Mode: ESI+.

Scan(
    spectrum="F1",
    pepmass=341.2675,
    msms=[(93.0696,93,"C7H9+"),(95.0951,69),(97.0632,66),(98.0726,66),(108.0871,57),(109.0088,92),(109.1043,61),(112.0856,86),(115.0794,96),(121.0627,51),(135.1170,150,"C10H15+"),(135.1385,44),(136.9332,22),(153.1276,665,"C10H17O+ loss of C10H20O3"),(153.1558,88),(154.1089,38),(154.1336,81),(154.9313,82),(163.0743,245,"C10H11O2+ loss of C10H26O2"),(170.0622,38),(171.1380,1000,"C10H19O2+ loss of C10H18O2"),(172.1412,125),(174.1437,63),(183.1132,104),(189.1423,55),(190.9429,69),(223.1696,82,"C14H23O2+ loss of C6H14O2"),(240.2249,67),(241.2304,47),(297.1527,66),(298.0101,50),(323.1178,42)]
)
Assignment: Ion formula probably C20H37O4+. Eluted at 5.2 min.

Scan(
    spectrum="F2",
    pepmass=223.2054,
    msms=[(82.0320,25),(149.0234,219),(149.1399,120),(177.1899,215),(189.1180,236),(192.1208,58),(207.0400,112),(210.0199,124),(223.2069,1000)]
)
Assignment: Ion formula probably C15H27O+. Another ion of the same compound would help confirm this. Eluted at 5.5 min.

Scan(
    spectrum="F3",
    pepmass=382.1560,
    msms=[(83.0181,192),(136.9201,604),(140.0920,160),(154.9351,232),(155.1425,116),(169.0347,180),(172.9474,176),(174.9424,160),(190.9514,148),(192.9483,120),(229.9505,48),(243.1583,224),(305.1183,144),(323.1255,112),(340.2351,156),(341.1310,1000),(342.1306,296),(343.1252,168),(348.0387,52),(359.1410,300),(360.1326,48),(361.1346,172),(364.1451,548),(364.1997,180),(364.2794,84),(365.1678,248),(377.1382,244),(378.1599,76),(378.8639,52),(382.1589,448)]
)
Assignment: Losses from the precursor: H2O to 364.1451. Low-mass fragments fit 140.0920 C5H10N5+. No confident formula. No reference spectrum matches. Eluted at 5.5 min.

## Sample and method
Source given for the study: Homo sapiens
Mass spectrometer: maXis
Run details: method: UPLC-Q-TOF maXis positive mode; material: personal beauty product
Title: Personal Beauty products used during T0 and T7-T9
